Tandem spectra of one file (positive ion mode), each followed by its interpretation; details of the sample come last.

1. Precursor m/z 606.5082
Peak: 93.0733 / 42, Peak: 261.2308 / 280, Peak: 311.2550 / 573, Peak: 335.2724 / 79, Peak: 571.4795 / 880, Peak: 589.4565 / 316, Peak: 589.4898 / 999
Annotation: Ion formula probably C37H68NO5+. Elutes at 407 s.

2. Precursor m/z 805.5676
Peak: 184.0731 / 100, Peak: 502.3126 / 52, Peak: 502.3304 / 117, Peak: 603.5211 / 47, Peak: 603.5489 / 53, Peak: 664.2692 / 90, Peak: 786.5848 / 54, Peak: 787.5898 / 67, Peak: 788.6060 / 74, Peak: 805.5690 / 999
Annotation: A weak lead: PS 36:2, C42H78NO10P, [M+NH4]+. Elutes at 411 s.
Assigned peaks: m/z 184.0731 C5H15NO4P+; m/z 502.3126 C22H49NO9P+; m/z 502.3304 C26H49NO6P+; m/z 805.5690 C42H82N2O10P+ (precursor)

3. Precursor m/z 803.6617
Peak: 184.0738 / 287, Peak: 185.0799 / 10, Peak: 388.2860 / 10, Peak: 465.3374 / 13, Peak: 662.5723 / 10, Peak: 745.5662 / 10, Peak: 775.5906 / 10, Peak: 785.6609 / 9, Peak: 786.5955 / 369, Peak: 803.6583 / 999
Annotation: Ion formula probably C45H92N2O7P+. Elutes at 417 s.

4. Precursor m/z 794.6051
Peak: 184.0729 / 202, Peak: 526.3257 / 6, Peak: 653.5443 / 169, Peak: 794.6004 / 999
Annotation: Ion C46H85NO7P+, likely [M+H]+ of C46H84NO7P; structure open. Likely class: Glycerophospholipids. Elutes at 432 s.
Assigned peaks: m/z 184.0729 C5H15NO4P+; m/z 794.6004 C46H85NO7P+ (precursor)

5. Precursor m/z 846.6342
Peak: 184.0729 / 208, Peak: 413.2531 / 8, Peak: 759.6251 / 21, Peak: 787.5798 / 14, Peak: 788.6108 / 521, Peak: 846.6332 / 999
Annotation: A weak lead: PC O-42:7, C50H88NO7P, [M+H]+. A better scan would help confirm this. Elutes at 432 s.
Assigned peaks: m/z 184.0729 C5H15NO4P+; m/z 788.6108 C48H85O6P+•; m/z 846.6332 C50H89NO7P+ (precursor)

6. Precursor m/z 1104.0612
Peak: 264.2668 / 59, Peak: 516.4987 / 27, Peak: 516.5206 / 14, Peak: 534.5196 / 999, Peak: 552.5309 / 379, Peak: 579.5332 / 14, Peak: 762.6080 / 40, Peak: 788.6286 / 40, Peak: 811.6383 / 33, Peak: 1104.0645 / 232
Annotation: Ion formula probably C70H139N2O6+. Much of the strong signal is not assigned to this ion. Elutes at 435 s.

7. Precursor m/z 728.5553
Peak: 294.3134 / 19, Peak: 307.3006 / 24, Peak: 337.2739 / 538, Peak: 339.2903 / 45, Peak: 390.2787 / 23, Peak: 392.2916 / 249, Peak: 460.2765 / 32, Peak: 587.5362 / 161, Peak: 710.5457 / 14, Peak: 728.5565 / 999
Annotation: A weak lead: PE O-36:3, C41H78NO7P, [M+H]+. Elutes at 444 s.
Assigned peaks: m/z 307.3006 C21H39O+; m/z 337.2739 C21H37O3+; m/z 339.2903 C21H39O3+; m/z 392.2916 C20H43NO4P+; m/z 587.5362 C39H71O3+; m/z 728.5565 C41H79NO7P+ (precursor)

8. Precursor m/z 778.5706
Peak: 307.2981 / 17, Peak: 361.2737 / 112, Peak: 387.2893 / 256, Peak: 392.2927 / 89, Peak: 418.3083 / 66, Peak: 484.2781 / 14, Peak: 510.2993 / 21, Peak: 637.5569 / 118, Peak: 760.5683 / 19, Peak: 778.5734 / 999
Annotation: A weak lead: PE O-40:6, C45H80NO7P, [M+H]+. Elutes at 444 s.
Assigned peaks: m/z 307.2981 C21H39O+; m/z 361.2737 C23H37O3+; m/z 387.2893 C25H39O3+; m/z 510.2993 C27H45NO6P+; m/z 637.5569 C43H73O3+; m/z 760.5683 C45H79NO6P+; m/z 778.5734 C45H81NO7P+ (precursor)

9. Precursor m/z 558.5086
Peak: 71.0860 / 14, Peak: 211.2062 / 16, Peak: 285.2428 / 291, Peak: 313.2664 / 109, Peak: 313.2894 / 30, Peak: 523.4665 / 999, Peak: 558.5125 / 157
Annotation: The ion is C33H68NO5+. A better scan would help confirm this. Elutes at 446 s.

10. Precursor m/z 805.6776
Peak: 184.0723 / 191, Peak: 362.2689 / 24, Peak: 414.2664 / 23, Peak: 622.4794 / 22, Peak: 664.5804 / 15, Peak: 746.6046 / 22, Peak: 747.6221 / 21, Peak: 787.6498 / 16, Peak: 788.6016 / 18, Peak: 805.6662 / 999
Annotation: A weak lead: PC O-37:1, C45H90NO7P, [M+NH4]+. Elutes at 450 s.
Assigned peaks: m/z 184.0723 C5H15NO4P+; m/z 362.2689 C22H36NO3+; m/z 622.4794 C33H69NO7P+; m/z 746.6046 C42H85NO7P+; m/z 747.6221 C43H88O7P+

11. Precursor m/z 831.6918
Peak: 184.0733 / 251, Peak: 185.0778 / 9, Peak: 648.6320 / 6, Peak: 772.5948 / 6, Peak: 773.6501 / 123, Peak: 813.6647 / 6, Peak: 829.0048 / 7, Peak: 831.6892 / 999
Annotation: Ion C47H96N2O7P+, likely [M+H]+ of C47H95N2O7P; structure open. A better scan would help confirm this. Elutes at 450 s.
Assigned peaks: m/z 184.0733 C5H15NO4P+; m/z 773.6501 C44H90N2O6P+; m/z 831.6892 C47H96N2O7P+ (precursor)

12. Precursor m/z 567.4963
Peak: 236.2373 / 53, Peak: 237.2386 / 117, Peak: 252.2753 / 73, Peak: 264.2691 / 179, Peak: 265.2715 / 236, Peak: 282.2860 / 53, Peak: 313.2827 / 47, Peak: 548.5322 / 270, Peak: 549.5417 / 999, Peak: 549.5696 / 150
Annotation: The ion is C35H67O5+. A better scan would help confirm this. Much of the strong signal is not assigned to this ion. Elutes at 451 s.

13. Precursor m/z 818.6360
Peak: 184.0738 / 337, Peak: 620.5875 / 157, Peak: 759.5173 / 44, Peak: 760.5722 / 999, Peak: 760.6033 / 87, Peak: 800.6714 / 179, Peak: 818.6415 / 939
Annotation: Ion formula probably C47H90NNaO6P+. This ion alone may not settle the call. Elutes at 458 s.
Assigned peaks: m/z 760.5722 C44H82NaO6P+•; m/z 818.6415 C47H90NNaO6P+ (precursor)

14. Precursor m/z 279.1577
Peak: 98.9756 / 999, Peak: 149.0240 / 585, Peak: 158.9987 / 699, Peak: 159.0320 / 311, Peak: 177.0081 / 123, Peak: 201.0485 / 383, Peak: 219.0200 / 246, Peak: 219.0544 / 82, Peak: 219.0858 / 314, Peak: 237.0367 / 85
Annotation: Likely calcium adduct ion: CaC10H27N2O4+. Elutes at 458 s.

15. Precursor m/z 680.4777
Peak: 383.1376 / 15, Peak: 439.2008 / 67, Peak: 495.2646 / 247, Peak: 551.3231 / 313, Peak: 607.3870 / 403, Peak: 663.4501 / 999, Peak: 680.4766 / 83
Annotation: Likely Tris(2,4-di-tert-butylphenyl)phosphate, CC(C)(C)c1ccc(OP(=O)(Oc2ccc(C(C)(C)C)cc2C(C)(C)C)Oc2ccc(C(C)(C)C)cc2C(C)(C)C)c(C(C)(C)C)c1 or a close isomer (C42H63O4P, [M+NH4]+). Likely class: Organic phosphoric acids and derivatives. Elutes at 460 s.
Chance of each structure for C42H63O4P [M+NH4]+: Tris(2,4-di-tert-butylphenyl)phosphate, CC(C)(C)c1ccc(OP(=O)(Oc2ccc(C(C)(C)C)cc2C(C)(C)C)Oc2ccc(C(C)(C)C)cc2C(C)(C)C)c(C(C)(C)C)c1 0.39; tris(3,5-ditert-butylphenyl) phosphate, CC(C)(C)c1cc(OP(=O)(Oc2cc(C(C)(C)C)cc(C(C)(C)C)c2)Oc2cc(C(C)(C)C)cc(C(C)(C)C)c2)cc(C(C)(C)C)c1 0.04; not listed 0.57
Assigned peaks: m/z 439.2008 C26H32O4P+; m/z 495.2646 C30H40O4P+; m/z 607.3870 C38H56O4P+; m/z 663.4501 C42H64O4P+; m/z 680.4766 C42H67NO4P+ (precursor)

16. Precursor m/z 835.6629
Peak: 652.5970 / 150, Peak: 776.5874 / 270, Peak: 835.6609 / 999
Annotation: Ion C47H93N2NaO6P+, likely [M+Na]+ of C47H93N2O6P; structure open. Elutes at 462 s.
Assigned peaks: m/z 776.5874 C44H84NNaO6P+; m/z 835.6609 C47H93N2NaO6P+ (precursor)

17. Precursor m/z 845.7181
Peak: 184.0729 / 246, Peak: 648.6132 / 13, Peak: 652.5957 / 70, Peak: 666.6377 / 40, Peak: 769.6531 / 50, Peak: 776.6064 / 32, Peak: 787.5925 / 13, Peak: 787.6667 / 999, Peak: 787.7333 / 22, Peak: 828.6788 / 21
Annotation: A weak lead: HexCer 42:1;O3, C48H93NO9, [M+NH4]+. Elutes at 463 s.
Assigned peaks: m/z 184.0729 C9H12O4+•; m/z 666.6377 C42H84NO4+; m/z 769.6531 C46H89O8+; m/z 787.6667 C46H91O9+

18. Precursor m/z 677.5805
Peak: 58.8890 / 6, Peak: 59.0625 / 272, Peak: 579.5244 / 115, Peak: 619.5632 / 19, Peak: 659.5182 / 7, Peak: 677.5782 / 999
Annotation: The ion is C41H77N2O5+. This ion alone may not settle the call. Elutes at 470 s.

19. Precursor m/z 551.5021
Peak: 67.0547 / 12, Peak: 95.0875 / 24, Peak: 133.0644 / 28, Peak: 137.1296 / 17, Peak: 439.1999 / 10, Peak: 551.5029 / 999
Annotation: Ion formula probably C35H67O4+. A better scan would help confirm this. Elutes at 479 s.

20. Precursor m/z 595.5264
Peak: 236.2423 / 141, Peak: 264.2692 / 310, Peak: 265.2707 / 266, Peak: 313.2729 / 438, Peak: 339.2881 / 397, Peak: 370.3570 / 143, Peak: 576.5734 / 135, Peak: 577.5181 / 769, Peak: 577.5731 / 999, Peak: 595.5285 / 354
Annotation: The ion is C37H71O5+. Elutes at 482 s.

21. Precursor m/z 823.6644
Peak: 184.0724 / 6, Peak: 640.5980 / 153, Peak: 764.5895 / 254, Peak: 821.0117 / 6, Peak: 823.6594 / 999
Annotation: Ion C46H93N2NaO6P+, likely [M+Na]+ of C46H93N2O6P; structure open. Elutes at 483 s.
Assigned peaks: m/z 764.5895 C43H84NNaO6P+; m/z 823.6594 C46H93N2NaO6P+ (precursor)

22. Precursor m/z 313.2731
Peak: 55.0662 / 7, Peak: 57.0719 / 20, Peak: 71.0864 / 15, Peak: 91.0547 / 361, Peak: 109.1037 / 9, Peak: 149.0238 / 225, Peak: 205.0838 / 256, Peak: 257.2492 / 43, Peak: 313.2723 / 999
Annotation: A weak lead: MG 16:0, C19H38O4, [M+H-H2O]+. Elutes at 484 s.

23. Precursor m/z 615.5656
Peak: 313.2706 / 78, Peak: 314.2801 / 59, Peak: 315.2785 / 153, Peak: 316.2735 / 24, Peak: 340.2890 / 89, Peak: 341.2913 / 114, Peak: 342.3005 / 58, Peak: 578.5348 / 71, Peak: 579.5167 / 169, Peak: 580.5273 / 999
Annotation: Candidate ion formulas, none certain: C36H75N2O5+ 0.29. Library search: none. Elutes at 484 s.

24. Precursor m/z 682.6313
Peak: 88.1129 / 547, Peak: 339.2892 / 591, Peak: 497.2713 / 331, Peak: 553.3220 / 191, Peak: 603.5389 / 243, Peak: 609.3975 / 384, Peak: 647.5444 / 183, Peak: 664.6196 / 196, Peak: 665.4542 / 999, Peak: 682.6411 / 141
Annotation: Ion formula probably C42H84NO5+. A better scan would help confirm this. Elutes at 485 s.

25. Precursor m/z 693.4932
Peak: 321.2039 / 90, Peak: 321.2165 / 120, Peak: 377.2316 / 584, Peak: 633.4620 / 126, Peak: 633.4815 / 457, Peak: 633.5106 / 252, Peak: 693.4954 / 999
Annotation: Candidate ion formulas, none certain: C39H70N2O6P+ 0.11. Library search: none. Elutes at 485 s.

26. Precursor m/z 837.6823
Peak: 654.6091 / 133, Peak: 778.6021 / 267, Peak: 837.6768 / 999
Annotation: The ion is C47H95N2NaO6P+. A better scan would help confirm this. Elutes at 495 s.

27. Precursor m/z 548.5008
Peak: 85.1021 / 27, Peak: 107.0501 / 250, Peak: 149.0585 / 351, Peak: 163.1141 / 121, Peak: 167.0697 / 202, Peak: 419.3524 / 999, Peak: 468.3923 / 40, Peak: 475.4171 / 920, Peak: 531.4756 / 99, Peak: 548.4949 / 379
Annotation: Tentatively Irganox 1076, CCCCCCCCCCCCCCCCCCOC(=O)CCc1cc(C(C)(C)C)c(O)c(C(C)(C)C)c1 or a related isomer (C35H62O3, [M+NH4]+). Elutes at 497 s.
Chance of each structure for C35H62O3 [M+NH4]+: Irganox 1076, CCCCCCCCCCCCCCCCCCOC(=O)CCc1cc(C(C)(C)C)c(O)c(C(C)(C)C)c1 0.62; octadecyl 3-(2,3-ditert-butyl-4-hydroxyphenyl)propanoate, CCCCCCCCCCCCCCCCCCOC(=O)CCc1ccc(O)c(C(C)(C)C)c1C(C)(C)C 0.03; not listed 0.35
Assigned peaks: m/z 107.0501 C7H7O+; m/z 167.0697 C9H11O3+; m/z 419.3524 C27H47O3+; m/z 475.4171 C31H55O3+; m/z 531.4756 C35H63O3+

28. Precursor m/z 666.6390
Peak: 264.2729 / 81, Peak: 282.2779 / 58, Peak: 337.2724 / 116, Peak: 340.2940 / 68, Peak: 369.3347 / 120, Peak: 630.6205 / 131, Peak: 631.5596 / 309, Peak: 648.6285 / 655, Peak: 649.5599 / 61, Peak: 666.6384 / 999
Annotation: Ion C42H84NO4+, likely [M+H]+ of C42H83NO4; structure open. Likely class: Sphingolipids. Elutes at 497 s.
Assigned peaks: m/z 282.2779 C18H36NO+; m/z 337.2724 C21H37O3+; m/z 369.3347 C23H45O3+; m/z 630.6205 C42H80NO2+; m/z 648.6285 C42H82NO3+; m/z 666.6384 C42H84NO4+ (precursor)

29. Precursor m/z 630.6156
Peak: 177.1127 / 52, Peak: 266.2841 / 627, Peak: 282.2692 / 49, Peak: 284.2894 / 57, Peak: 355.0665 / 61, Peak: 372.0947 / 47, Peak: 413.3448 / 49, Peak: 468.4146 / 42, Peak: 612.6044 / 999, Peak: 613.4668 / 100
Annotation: Tentatively N-(3-hydroxyoctadec-4-en-2-yl)tetracosa-2,4-dienamide, CCCCCCCCCCCCCC=CC(O)C(C)NC(=O)C=CC=CCCCCCCCCCCCCCCCCCCC or a related isomer (C42H79NO2, [M+H]+). Elutes at 499 s.
Chance of each structure for C42H79NO2 [M+H]+: N-(3-hydroxyoctadec-4-en-2-yl)tetracosa-2,4-dienamide, CCCCCCCCCCCCCC=CC(O)C(C)NC(=O)C=CC=CCCCCCCCCCCCCCCCCCCC 0.68; not listed 0.32
Assigned peaks: m/z 266.2841 C18H36N+; m/z 612.6044 C42H78NO+

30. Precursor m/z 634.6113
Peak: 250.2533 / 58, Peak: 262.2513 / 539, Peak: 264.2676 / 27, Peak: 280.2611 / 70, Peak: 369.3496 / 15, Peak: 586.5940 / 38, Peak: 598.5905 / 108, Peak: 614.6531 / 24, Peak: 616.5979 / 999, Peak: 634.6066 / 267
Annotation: The ion is C41H80NO3+. Elutes at 505 s.

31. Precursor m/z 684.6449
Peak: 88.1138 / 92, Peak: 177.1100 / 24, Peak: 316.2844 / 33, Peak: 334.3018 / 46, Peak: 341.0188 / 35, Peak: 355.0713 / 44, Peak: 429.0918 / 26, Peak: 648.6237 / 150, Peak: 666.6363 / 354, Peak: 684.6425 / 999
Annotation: Losses from the precursor: H2O to 666.6363, 2 H2O to 648.6237. Formula: undetermined. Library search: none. Elutes at 507 s.

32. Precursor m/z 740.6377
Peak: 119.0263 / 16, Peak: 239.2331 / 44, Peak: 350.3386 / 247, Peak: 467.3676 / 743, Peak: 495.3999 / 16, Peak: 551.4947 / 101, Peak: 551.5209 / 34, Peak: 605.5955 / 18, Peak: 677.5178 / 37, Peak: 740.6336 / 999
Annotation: Ion formula probably C44H86NO7+. A better scan would help confirm this. Elutes at 508 s.

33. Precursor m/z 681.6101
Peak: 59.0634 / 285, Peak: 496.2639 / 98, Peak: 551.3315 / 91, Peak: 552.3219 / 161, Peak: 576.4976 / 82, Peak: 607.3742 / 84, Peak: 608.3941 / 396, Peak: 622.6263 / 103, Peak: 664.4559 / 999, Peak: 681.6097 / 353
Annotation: Ion formula probably C41H81N2O5+. This ion alone may not settle the call. Much of the strong signal is not assigned to this ion. Elutes at 511 s.

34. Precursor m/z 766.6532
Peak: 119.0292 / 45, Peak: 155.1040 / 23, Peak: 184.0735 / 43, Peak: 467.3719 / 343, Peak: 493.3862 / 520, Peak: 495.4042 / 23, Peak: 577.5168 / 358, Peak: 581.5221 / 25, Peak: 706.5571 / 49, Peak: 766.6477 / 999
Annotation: Formula: undetermined. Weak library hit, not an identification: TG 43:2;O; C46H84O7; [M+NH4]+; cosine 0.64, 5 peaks. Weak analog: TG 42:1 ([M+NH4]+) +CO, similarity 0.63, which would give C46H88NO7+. Elutes at 511 s.

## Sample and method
Organism: Homo sapiens
Sample metadata: clinical group: metabolic syndrome; material: plasma; time: visit 3
Study: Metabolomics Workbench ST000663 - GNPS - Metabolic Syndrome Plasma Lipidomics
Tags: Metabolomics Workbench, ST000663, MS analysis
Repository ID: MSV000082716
